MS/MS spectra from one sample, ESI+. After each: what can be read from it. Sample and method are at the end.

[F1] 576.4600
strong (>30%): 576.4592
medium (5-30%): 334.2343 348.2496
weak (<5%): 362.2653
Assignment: Ion formula probably C33H63NNaO5+. tR 13.3 min.
Assigned peaks: m/z 334.2343 C18H33NNaO3+; m/z 348.2496 C19H35NNaO3+; m/z 362.2653 C20H37NNaO3+; m/z 576.4592 C33H63NNaO5+ precursor

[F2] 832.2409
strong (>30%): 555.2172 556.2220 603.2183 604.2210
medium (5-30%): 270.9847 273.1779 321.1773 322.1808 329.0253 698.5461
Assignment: Reads as siloxane background ion. A better scan would help confirm this. tR 13.5 min.

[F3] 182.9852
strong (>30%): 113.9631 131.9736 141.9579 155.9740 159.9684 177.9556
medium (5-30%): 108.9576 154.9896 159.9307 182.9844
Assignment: Reads as inorganic or metal-containing ion. tR 14.0 min.

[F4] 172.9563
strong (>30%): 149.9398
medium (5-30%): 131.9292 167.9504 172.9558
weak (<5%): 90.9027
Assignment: Reads as inorganic or metal-containing ion. tR 14.0 min.

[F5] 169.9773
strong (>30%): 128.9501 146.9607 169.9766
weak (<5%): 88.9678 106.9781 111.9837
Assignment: Reads as inorganic or metal-containing ion. tR 14.0 min.

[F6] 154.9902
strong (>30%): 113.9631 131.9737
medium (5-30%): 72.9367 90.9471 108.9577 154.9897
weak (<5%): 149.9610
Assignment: Reads as inorganic or metal-containing ion. tR 14.0 min.

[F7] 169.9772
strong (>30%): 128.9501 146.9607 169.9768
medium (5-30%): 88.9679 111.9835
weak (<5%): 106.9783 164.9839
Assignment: Reads as inorganic or metal-containing ion. tR 14.0 min.

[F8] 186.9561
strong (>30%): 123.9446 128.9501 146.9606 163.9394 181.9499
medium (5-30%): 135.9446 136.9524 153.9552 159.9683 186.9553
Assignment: Reads as inorganic or metal-containing ion. tR 14.0 min.

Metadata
Source given for the study: environmental samples
Acquired on: LTQ Orbitrap Elite
Site: Imperial Beach
Extract: PPL solid-phase extraction
Method: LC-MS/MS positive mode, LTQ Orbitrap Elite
Material: seawater or river water
Latitude and longitude as deposited: 32.58 N, 117.14 W
Setting: pier ocean water
Title: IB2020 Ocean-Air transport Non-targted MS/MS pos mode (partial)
